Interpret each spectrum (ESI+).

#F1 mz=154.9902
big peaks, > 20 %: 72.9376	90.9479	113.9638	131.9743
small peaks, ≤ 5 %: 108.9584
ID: Reads as inorganic or metal-containing ion. Retention time: 5.6 min.

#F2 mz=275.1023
big peaks, > 20 %: 175.0867 [C10H11N2O+ loss of C4H4O3]	176.0706 [C10H10NO2+ loss of C4H5NO2]	246.1125	257.0919 [C14H13N2O3+ loss of H2O]	258.1124	275.1024 [C14H15N2O4+ (precursor)]
mid-size peaks, 5–20 %: 101.0235 [C4H5O3+ loss of C10H10N2O]	148.0758 [C9H10NO+ loss of C5H5NO3]	160.0758 [C10H10NO+ loss of C4H5NO3]	174.0911 [C11H12NO+ loss of C3H3NO3]	217.0974 [C12H13N2O2+ loss of C2H2O2]	226.8934	229.0972 [C13H13N2O2+ loss of CH2O2]	252.8731
ID: Ion formula probably C14H15N2O4+. Retention time: 5.6 min.

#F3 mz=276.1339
big peaks, > 20 %: 117.0659 [C4H9N2O2+ loss of C10H9NO]	160.0757 [C10H10NO+ loss of C4H8N2O2]	276.1340 [C14H18N3O3+ (precursor)]
mid-size peaks, 5–20 %: 187.0867 [C11H11N2O+ loss of C3H7NO2]	208.8831	226.8936	252.8726
small peaks, ≤ 5 %: 90.0552	259.1160
ID: Ion formula probably C14H18N3O3+. Another ion of the same compound would help confirm this. Retention time: 5.6 min.

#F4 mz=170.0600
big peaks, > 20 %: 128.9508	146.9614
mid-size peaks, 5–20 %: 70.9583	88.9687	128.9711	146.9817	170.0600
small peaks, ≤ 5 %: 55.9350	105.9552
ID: Composition C11H8NO+; not identified further. Much of the strong signal is not assigned to this ion. Retention time: 5.6 min.

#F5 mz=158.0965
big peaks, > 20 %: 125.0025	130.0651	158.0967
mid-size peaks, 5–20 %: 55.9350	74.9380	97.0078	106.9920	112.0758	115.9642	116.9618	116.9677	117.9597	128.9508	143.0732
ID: Ion formula probably C11H12N+. Another ion of the same compound would help confirm this. Retention time: 5.6 min.

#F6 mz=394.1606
big peaks, > 20 %: 173.0710 [C10H9N2O+]	232.1080 [C12H14N3O2+ loss of C6H10O5]	394.1609 [C18H24N3O7+ (precursor)]
mid-size peaks, 5–20 %: 335.1237 [C16H19N2O6+ loss of C2H5NO]
ID: Likely formula C18H23N3O7 ([M+H]+, ion C18H24N3O7+). Retention time: 5.6 min.

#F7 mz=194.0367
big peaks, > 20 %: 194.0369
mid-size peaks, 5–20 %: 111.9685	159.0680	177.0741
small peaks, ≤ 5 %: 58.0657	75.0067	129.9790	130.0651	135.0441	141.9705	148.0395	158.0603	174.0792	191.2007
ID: Precursor loses HCl to 158.0603. Small ions: 130.0651 C9H8N+. No confident formula. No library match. Retention time: 5.6 min.

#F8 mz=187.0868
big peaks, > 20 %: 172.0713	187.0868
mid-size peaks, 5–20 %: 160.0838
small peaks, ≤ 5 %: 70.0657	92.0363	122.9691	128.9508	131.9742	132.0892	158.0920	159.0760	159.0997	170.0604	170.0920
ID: No confident formula. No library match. Retention time: 5.6 min.

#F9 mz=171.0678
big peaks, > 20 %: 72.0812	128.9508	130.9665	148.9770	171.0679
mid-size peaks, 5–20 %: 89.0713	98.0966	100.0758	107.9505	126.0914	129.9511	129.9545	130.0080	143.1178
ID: No confident formula. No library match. Retention time: 5.7 min.

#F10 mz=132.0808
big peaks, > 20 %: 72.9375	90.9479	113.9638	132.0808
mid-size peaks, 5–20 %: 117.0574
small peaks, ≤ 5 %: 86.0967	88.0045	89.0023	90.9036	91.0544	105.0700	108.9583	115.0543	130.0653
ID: Ion formula probably C9H10N+. Retention time: 5.7 min.

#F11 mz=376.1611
big peaks, > 20 %: 160.0758 [C10H10NO+]	359.1349 [C17H19N4O5+ loss of NH3]	376.1612 [C17H22N5O5+ (precursor)]
mid-size peaks, 5–20 %: 231.1239	257.0919 [C14H13N2O3+ loss of C3H9N3O2]	300.0979 [C15H14N3O4+ loss of C2H8N2O]	316.1289 [C16H18N3O4+ loss of CH4N2O]	317.1242 [C15H17N4O4+ loss of C2H5NO]
small peaks, ≤ 5 %: 146.0602	217.1083	256.1078	333.1551
ID: Ion formula probably C17H22N5O5+. Retention time: 5.8 min.

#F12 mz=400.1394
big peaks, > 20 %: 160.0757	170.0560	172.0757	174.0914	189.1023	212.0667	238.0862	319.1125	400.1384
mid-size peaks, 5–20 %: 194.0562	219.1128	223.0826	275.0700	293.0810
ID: Precursor loses C6H10O5 to 238.0862. Small ions: 170.0560 C6H8N3O3+. No confident formula. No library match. Retention time: 5.8 min.

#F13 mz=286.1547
big peaks, > 20 %: 127.0866 [C6H11N2O+ loss of C10H9NO]	160.0757 [C10H10NO+ loss of C6H10N2O]	286.1547 [C16H20N3O2+ (precursor)]
mid-size peaks, 5–20 %: 227.0894
small peaks, ≤ 5 %: 84.0811 [C5H10N+]	96.0809	111.0916	176.0706	199.0947	203.0817 [C11H11N2O2+ loss of C5H9N]	211.1084	225.1024	251.8754
ID: Likely formula C16H19N3O2 ([M+H]+, ion C16H20N3O2+). Retention time: 5.9 min.

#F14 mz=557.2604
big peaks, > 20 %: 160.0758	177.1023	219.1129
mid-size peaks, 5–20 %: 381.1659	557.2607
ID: Candidate ion formulas, none certain: C28H37N4O8+, score 0.22. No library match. Retention time: 5.9 min.

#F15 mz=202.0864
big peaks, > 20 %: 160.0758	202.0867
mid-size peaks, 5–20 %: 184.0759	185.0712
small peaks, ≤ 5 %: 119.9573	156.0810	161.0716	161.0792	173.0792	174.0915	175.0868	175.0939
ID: Precursor loses H2O to 184.0759, CO to 174.0915, C2H2O to 160.0758. Candidate ion formulas, none certain: C12H12NO2+, score 0.95. Assuming C12H12NO2+: main product ions: 184.0759 C12H10NO+, 174.0915 C11H12NO+, 160.0758 C10H10NO+, 156.0810 C11H10N+. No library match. Retention time: 5.9 min.

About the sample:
Organism: Caenorhabditis elegans
Acquired on: Q Exactive HF
Preparation in this study: Lyophilized worm pellets or media extracted with methanol, dried, resuspended in methanol. Hypersil GOLD C18 UHPLC, water-acetonitrile with formic acid, Q Exactive HF, ESI positive, MS2 top10.
Sample metadata: genotype: wild type; strain: N2 (wild type); material: worm body (endo-metabolome); method: positive mode, MS2 top10
Data set: Serotonin biosynthesis and metabolism in C. elegans
MassIVE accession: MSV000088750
